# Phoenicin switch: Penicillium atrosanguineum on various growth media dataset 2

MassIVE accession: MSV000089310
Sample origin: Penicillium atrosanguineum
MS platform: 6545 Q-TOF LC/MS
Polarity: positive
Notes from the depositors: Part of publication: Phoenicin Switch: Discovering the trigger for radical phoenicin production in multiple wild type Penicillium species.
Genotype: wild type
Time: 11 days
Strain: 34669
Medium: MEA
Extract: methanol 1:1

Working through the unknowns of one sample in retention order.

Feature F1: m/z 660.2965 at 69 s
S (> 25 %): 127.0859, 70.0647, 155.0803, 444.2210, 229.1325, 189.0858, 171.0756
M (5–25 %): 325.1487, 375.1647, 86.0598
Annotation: Tentative composition C30H42N7O10+. Confidence 0.59.
Annotated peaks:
- m/z 70.0647 C4H8N+
- m/z 86.0598 C4H8NO+
- m/z 127.0859 C6H11N2O+
- m/z 155.0803 C7H11N2O2+
- m/z 171.0756 C7H11N2O3+
- m/z 229.1325 C14H17N2O+

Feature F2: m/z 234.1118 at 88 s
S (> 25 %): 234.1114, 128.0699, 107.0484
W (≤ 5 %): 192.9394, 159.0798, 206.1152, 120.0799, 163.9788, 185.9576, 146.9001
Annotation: Ion C13H16NO3+, likely [M+H]+ of C13H15NO3; structure open. Confidence 0.82.
Annotated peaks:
- m/z 107.0484 C7H7O+
- m/z 120.0799 C8H10N+
- m/z 128.0699 C6H10NO2+
- m/z 159.0798 C11H11O+ (loss of C2H5NO2)
- m/z 206.1152 C12H16NO2+ (loss of CO)
- m/z 234.1114 C13H16NO3+ precursor

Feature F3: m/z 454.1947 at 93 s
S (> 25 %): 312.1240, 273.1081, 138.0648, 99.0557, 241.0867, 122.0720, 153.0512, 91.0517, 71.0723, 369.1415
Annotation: Formula candidates: C24H28N3O6+ (score 0.17, explains 96%). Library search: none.

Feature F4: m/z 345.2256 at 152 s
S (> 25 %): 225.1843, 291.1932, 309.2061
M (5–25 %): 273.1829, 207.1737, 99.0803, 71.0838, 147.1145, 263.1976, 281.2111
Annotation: Tentative composition C18H33O6+. Confidence 0.80.
Annotated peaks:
- m/z 71.0838 C5H11+
- m/z 99.0803 C6H11O+
- m/z 147.1145 C11H15+
- m/z 207.1737 C14H23O+
- m/z 225.1843 C14H25O2+
- m/z 263.1976 C17H27O2+ (loss of CH6O4)
- m/z 273.1829 C18H25O2+ (loss of H8O4)
- m/z 281.2111 C17H29O3+ (loss of CH2O2 + H2O)
- m/z 291.1932 C18H27O3+ (loss of 3 H2O)
- m/z 309.2061 C18H29O4+ (loss of 2 H2O)
Chance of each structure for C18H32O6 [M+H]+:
- delta14-9-PhytoF, CCC(O)C=CC(O)C1CC(O)C(CCCCCCCC(=O)O)O1 0.14
- FA 18:2+4O, CCC(O)C1CC(O)C(C=CC(O)CCCCCCCC(=O)O)O1 0.13
- delta14-10-PhytoF, CCC(O)C=CC1OC(C(O)CCCCCCCC(=O)O)CC1O 0.12
- other 0.61

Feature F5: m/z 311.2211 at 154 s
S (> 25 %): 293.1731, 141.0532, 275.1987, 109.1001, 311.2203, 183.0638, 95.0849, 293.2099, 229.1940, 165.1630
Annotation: Ion formula C18H31O4+; adduct and structure open. Confidence 0.93.
Annotated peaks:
- m/z 95.0849 C7H11+
- m/z 109.1001 C8H13+
- m/z 141.0532 C7H9O3+
- m/z 165.1630 C12H21+
- m/z 183.0638 C9H11O4+
- m/z 229.1940 C17H25+ (loss of CH6O4)
- m/z 275.1987 C18H27O2+ (loss of 2 H2O)
- m/z 293.2099 C18H29O3+ (loss of H2O)
- m/z 311.2203 C18H31O4+ precursor
